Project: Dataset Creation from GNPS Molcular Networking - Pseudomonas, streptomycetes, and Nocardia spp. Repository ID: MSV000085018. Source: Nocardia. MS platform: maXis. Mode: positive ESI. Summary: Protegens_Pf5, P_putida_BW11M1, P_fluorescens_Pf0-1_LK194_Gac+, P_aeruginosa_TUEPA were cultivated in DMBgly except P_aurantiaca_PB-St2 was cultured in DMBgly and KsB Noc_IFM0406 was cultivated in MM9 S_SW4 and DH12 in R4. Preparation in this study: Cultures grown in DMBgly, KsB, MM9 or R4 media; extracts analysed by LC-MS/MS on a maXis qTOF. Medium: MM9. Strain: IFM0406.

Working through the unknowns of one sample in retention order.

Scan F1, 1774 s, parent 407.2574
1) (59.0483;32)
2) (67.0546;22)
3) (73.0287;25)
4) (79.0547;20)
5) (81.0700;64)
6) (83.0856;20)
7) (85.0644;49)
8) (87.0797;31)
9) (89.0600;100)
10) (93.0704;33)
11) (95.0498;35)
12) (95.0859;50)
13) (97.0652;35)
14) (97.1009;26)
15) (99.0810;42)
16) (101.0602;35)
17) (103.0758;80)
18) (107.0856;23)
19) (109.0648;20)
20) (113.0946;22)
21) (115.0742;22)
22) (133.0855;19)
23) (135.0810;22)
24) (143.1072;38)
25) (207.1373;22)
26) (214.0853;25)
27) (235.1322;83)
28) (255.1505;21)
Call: Candidate ion formulas, none certain: C22H35N2O5+ (100% of fragment height). By mass alone: 143.1072 C8H15O2+, 135.0810 C9H11O+, 107.0856 C8H11+, 99.0810 C6H11O+, 97.1009 C7H13+, 95.0859 C7H11+, 95.0498 C6H7O+, 93.0704 C7H9+, 89.0600 C4H9O2+, 83.0856 C6H11+, 81.0700 C6H9+, 79.0547 C6H7+, 73.0287 C3H5O2+, 67.0546 C5H7+, 59.0483 C3H7O+.

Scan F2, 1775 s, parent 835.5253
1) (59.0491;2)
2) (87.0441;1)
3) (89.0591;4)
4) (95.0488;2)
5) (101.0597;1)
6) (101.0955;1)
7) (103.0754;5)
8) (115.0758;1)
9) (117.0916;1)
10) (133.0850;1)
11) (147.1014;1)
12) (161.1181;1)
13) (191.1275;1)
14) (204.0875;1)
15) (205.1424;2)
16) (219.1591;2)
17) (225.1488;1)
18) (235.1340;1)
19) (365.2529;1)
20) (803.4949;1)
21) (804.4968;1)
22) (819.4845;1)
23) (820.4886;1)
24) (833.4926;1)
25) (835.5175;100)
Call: Losses from the precursor: CH4O to 803.4949. By mass alone: 161.1181 C8H17O3+, 117.0916 C6H13O2+, 89.0591 C4H9O2+, 87.0441 C4H7O2+, 59.0491 C3H7O+.

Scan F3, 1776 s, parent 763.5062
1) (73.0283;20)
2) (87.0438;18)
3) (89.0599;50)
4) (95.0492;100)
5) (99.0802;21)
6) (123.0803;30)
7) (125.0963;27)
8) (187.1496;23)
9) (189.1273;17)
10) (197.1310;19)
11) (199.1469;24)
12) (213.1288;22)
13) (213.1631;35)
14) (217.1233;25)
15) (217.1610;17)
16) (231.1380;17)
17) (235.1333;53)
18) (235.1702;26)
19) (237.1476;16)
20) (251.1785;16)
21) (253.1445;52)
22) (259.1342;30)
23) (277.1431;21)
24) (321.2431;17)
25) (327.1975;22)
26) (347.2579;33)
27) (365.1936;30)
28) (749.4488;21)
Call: By mass alone: 89.0599 C4H9O2+, 87.0438 C4H7O2+, 73.0283 C3H5O2+.

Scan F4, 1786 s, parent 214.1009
1) (84.9599;3)
2) (171.0800;5)
3) (181.0289;9)
4) (181.0641;6)
5) (184.0513;6) "C10H6N3O+"
6) (184.0883;9) "C11H10N3+"
7) (185.0584;4)
8) (187.1233;6)
9) (199.0755;100) "C11H9N3O+•"
10) (200.0817;29)
11) (201.0857;5)
12) (214.0990;8) "C12H12N3O+ (precursor)"
Call: C12H12N3O+; most likely C12H11N3O as [M+H]+. No structure assigned. Confidence 0.76.

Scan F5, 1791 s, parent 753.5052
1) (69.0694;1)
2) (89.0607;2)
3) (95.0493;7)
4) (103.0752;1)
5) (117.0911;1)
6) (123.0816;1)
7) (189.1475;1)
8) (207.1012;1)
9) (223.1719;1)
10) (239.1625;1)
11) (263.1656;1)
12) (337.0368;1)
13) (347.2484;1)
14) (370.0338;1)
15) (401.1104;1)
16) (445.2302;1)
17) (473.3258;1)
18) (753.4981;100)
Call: By mass alone: 123.0816 C8H11O+, 89.0607 C4H9O2+, 69.0694 C5H9+.

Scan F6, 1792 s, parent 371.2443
1) (89.0597;1)
2) (285.0809;1)
3) (301.0398;1)
4) (329.1935;15) "C15H30NaO6+"
5) (330.1981;2)
6) (351.2146;1)
7) (371.2409;100) "C18H36NaO6+ (precursor)"
Call: Tentative composition C18H36NaO6+. Confidence 0.73.

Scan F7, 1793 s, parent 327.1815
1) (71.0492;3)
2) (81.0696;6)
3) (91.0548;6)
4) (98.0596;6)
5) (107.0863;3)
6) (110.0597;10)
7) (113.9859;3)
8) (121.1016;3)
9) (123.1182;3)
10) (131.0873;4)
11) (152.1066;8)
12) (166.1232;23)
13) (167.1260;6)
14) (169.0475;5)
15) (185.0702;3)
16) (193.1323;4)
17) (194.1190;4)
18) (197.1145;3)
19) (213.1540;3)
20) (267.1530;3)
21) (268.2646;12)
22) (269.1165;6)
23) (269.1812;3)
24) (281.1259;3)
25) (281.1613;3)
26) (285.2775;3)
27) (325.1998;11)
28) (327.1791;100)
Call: By mass alone: 121.1016 C9H13+, 107.0863 C8H11+, 91.0548 C7H7+, 81.0696 C6H9+.

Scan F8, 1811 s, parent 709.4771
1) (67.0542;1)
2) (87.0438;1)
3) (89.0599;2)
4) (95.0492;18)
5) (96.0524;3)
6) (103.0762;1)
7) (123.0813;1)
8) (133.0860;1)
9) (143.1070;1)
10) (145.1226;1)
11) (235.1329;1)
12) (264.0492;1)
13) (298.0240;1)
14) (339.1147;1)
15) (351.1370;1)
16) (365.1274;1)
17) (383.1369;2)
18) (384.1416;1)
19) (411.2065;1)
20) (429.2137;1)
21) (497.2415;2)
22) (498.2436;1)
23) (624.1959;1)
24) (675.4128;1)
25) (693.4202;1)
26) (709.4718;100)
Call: By mass alone: 89.0599 C4H9O2+, 87.0438 C4H7O2+.

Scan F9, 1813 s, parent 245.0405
1) (185.0168;43)
2) (186.0202;5)
3) (203.0277;100) "C10H7N2OS+"
4) (204.0305;15)
5) (205.0237;4)
6) (231.0222;6) "C11H7N2O2S+"
7) (245.0379;4) "C12H9N2O2S+ (precursor)"
Call: C12H9N2O2S+; most likely C12H8N2O2S as [M+H]+. No structure assigned. Confidence 0.85.

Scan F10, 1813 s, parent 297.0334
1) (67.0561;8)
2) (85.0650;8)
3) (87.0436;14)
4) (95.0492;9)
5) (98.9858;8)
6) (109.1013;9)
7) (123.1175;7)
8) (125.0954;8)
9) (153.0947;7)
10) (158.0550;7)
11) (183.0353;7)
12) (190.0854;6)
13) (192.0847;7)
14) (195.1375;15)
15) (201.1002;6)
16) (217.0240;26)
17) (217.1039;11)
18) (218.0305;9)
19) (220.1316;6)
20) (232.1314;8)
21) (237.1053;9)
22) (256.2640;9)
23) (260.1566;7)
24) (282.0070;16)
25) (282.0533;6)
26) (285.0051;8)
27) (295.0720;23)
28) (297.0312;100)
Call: Ion formula C13H10N2NaO3S+; adduct and structure open. This ion alone may not settle the call.

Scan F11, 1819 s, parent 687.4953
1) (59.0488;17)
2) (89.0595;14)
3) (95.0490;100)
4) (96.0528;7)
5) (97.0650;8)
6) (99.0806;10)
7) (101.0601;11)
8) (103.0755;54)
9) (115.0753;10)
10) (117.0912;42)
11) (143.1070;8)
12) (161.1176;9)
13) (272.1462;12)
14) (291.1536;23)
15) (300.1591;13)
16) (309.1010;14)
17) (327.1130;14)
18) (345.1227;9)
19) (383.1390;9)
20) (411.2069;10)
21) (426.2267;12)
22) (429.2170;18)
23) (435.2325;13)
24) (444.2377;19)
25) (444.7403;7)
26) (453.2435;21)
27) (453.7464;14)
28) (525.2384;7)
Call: By mass alone: 89.0595 C4H9O2+, 59.0488 C3H7O+.

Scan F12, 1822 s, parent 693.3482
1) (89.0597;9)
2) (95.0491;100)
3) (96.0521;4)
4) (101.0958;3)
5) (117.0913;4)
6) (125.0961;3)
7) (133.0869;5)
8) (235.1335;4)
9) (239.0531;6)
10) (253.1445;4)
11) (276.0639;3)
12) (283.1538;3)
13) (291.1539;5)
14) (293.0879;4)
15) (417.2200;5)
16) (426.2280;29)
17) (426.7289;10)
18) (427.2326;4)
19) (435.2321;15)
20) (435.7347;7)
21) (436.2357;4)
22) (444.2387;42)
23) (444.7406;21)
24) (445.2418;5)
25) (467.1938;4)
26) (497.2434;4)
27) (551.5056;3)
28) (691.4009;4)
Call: By mass alone: 133.0869 C6H13O3+, 89.0597 C4H9O2+.

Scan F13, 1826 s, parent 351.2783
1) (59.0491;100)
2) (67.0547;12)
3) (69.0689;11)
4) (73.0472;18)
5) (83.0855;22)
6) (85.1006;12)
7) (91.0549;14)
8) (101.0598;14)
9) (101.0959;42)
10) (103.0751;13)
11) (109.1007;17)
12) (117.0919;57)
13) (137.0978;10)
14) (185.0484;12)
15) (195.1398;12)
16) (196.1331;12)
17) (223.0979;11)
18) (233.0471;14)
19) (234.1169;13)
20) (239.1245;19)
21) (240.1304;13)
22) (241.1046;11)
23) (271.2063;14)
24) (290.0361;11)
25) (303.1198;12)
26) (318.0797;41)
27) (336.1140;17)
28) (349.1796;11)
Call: Candidate ion formulas, none certain: C18H39O6+ (52% of fragment height). By mass alone: 117.0919 C6H13O2+, 109.1007 C8H13+, 91.0549 C7H7+, 85.1006 C6H13+, 83.0855 C6H11+, 69.0689 C5H9+, 67.0547 C5H7+, 59.0491 C3H7O+.

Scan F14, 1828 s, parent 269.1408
1) (67.0539;40) "C5H7+"
2) (69.0699;20) "C5H9+"
3) (71.0851;30) "C5H11+"
4) (81.0698;58) "C6H9+"
5) (83.0858;25) "C6H11+"
6) (85.1015;11) "C6H13+"
7) (93.0697;15) "C7H9+"
8) (95.0487;72) "C6H7O+"
9) (95.0857;52) "C7H11+"
10) (97.0652;16) "C6H9O+"
11) (97.1008;22) "C7H13+"
12) (103.0383;15) "C4H7O3+"
13) (107.0860;25) "C8H11+"
14) (109.1012;53) "C8H13+"
15) (111.0811;26) "C7H11O+"
16) (121.1016;36) "C9H13+"
17) (123.1170;16) "C9H15+"
18) (124.1122;12)
19) (135.1172;27) "C10H15+"
20) (138.1281;13)
21) (152.1441;15)
22) (191.1783;26)
23) (208.0787;16)
24) (208.2061;100)
25) (209.1902;20)
26) (226.2169;25)
27) (254.2111;47)
28) (255.1484;12)
Call: Tentative composition C14H21O5+. The call may need more than this one scan. Confidence 0.60.

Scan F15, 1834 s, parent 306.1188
1) (186.0542;15) "C11H8NO2+"
2) (188.0711;100) "C11H10NO2+"
3) (189.0739;12)
4) (203.0945;44) "C12H13NO2+•"
5) (216.0476;27) "C12H10NOS+"
6) (218.0274;26) "C11H8NO2S+"
7) (219.0350;89) "C11H9NO2S+•"
8) (220.0418;34) "C11H10NO2S+"
9) (230.0632;14) "C13H12NOS+"
10) (233.0508;53) "C12H11NO2S+•"
11) (234.0577;24) "C12H12NO2S+"
12) (240.1026;12) "C15H14NO2+"
13) (242.0635;18) "C14H12NOS+"
14) (243.0713;32) "C14H13NOS+•"
15) (244.0781;19) "C14H14NOS+"
16) (245.0500;19) "C13H11NO2S+•"
17) (246.0583;13) "C13H12NO2S+"
18) (248.0739;28) "C13H14NO2S+"
19) (256.0790;12) "C15H14NOS+"
20) (258.0589;34) "C14H12NO2S+"
21) (260.0746;98) "C14H14NO2S+"
22) (261.0780;17)
23) (274.0897;17) "C15H16NO2S+"
24) (275.0972;32) "C15H17NO2S+•"
25) (276.0695;31) "C14H14NO3S+"
26) (288.1056;16) "C16H18NO2S+"
27) (291.0925;21) "C15H17NO3S+•"
28) (306.1163;79) "C16H20NO3S+ (precursor)"
Call: C16H20NO3S+; most likely C16H19NO3S as [M+H]+. No structure assigned. Confidence 0.84.

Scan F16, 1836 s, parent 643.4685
1) (59.0488;38) "C3H7O+"
2) (67.0537;7) "C5H7+"
3) (73.0648;7) "C4H9O+"
4) (81.0699;4) "C6H9+"
5) (87.0805;6) "C5H11O+"
6) (89.0601;22) "C4H9O2+"
7) (95.0493;100) "C6H7O+"
8) (96.0519;4)
9) (97.0657;6) "C6H9O+"
10) (99.0812;10) "C6H11O+"
11) (101.0592;6) "C5H9O2+"
12) (101.0973;11) "C6H13O+"
13) (103.0754;43) "C5H11O2+"
14) (115.0756;10) "C6H11O2+"
15) (117.0911;75) "C6H13O2+"
16) (118.0953;6)
17) (125.0965;7) "C8H13O+"
18) (133.0866;4) "C6H13O3+"
19) (145.1216;8) "C8H17O2+"
20) (161.1160;4)
21) (175.1332;4) "C9H19O3+"
22) (189.1283;6) "C13H17O+"
23) (193.1213;5) "C12H17O2+"
24) (217.1225;5) "C14H17O2+"
25) (219.1594;5) "C11H23O4+"
26) (235.1327;15) "C14H19O3+"
27) (253.1438;17) "C14H21O4+"
28) (355.1848;10)
Call: Tentative composition C32H67O12+. Confidence 0.58.
Ranked candidates for C32H66O12 [M+H]+: CCOCC(O)COC(C)COC(C)COC(C)COC(C)COC(C)COC(C)COC(C)COC(C)COC(C)CO (0.29); CCCCCCOCCOCCOCCOCCOCC(O)COCCCCCCOCCOCCOCCOCCOC (0.03); other (0.68)

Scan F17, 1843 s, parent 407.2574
1) (57.0700;18) "C4H9+"
2) (59.0497;27) "C3H7O+"
3) (79.0532;28) "C6H7+"
4) (81.0692;36) "C6H9+"
5) (83.0491;27) "C5H7O+"
6) (83.0866;20) "C6H11+"
7) (89.0597;33)
8) (93.0695;17) "C7H9+"
9) (97.0646;22) "C6H9O+"
10) (99.0803;24) "C6H11O+"
11) (109.0654;29) "C7H9O+"
12) (111.0798;34) "C7H11O+"
13) (113.0950;18)
14) (119.0858;33) "C9H11+"
15) (171.1189;16)
16) (191.1063;27) "C12H15O2+"
17) (193.0862;26) "C11H13O3+"
18) (199.1119;50) "C14H15O+"
19) (205.1223;18) "C13H17O2+"
20) (217.1248;31)
21) (223.1336;17) "C13H19O3+"
22) (235.1348;100)
23) (236.1357;41)
24) (243.1373;19) "C16H19O2+"
25) (253.1436;66) "C14H21O4+"
26) (281.1542;17) "C19H21O2+"
27) (319.1078;22)
28) (389.2401;16)
Call: Tentative composition C22H35N2O5+. Confidence 0.58.

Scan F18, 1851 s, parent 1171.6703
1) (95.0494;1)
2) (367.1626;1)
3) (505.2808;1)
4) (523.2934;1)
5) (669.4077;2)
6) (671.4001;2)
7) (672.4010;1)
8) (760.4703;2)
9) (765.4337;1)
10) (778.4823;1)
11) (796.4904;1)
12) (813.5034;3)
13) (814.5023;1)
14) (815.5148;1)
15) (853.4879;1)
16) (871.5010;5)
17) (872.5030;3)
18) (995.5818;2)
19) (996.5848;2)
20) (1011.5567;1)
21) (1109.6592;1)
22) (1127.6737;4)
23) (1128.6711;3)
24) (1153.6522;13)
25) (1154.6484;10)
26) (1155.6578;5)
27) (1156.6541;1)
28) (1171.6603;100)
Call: Losses from the precursor: H2O to 1153.6522, CO2 to 1127.6737.

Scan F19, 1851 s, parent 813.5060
1) (85.0646;9) "C5H9O+"
2) (95.0487;13) "C6H7O+"
3) (109.0654;14) "C7H9O+"
4) (125.0964;86) "C8H13O+"
5) (143.1070;13) "C8H15O2+"
6) (195.1376;9) "C12H19O2+"
7) (199.1113;10) "C14H15O+"
8) (217.1225;13) "C14H17O2+"
9) (223.1699;17) "C14H23O2+"
10) (235.1332;56) "C14H19O3+"
11) (236.1368;10)
12) (239.1282;19) "C13H19O4+"
13) (247.1339;21) "C15H19O3+"
14) (253.1437;100) "C14H21O4+"
15) (254.1482;15)
16) (260.1283;22)
17) (265.1443;11) "C15H21O4+"
18) (319.2269;9) "C20H31O3+"
19) (347.2217;18) "C21H31O4+"
20) (361.2008;9) "C21H29O5+"
21) (405.2284;13) "C23H33O6+"
22) (469.2581;17)
23) (487.2698;20)
24) (499.2696;10)
25) (505.2794;13) "C28H41O8+"
26) (517.2806;12)
27) (581.3492;10) "C28H53O12+"
28) (617.3696;9)
Call: C43H73O14+; most likely C43H72O14 as [M+H]+. No structure assigned. Confidence 0.78.
